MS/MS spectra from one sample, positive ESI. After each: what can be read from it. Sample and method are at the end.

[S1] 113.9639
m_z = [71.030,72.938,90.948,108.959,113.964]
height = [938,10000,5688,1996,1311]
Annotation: Reads as iron adduct ion (FeC2H4NO+). Estimated probability 0.97. Eluted at 6.2 min.

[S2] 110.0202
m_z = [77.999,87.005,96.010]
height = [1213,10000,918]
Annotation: Reads as magnesium adduct ion (MgC2H4N3O+). A better scan would help confirm this. Estimated probability 0.90. Eluted at 6.1 min.

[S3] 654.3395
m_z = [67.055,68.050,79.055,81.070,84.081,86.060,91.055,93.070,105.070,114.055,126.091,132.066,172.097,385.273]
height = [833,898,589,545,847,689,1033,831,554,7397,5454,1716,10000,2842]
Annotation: Small ions: 172.097 C8H14NO3+, 132.066 C5H10NO3+, 126.091 C7H12NO+, 114.055 C5H8NO2+, 105.070 C8H9+, 93.070 C7H9+, 91.055 C7H7+, 86.060 C4H8NO+, 84.081 C5H10N+, 81.070 C6H9+, 79.055 C6H7+. Eluted at 6.1 min.

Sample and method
Source: Mus musculus
Acquired on: Q Exactive
Material: blood serum
Method: C18 RP UHPLC, Q Exactive, positive mode
Treatment: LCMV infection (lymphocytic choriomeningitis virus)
Extract: 80% methanol
Study: Lab Serum Samples 11122019
Repository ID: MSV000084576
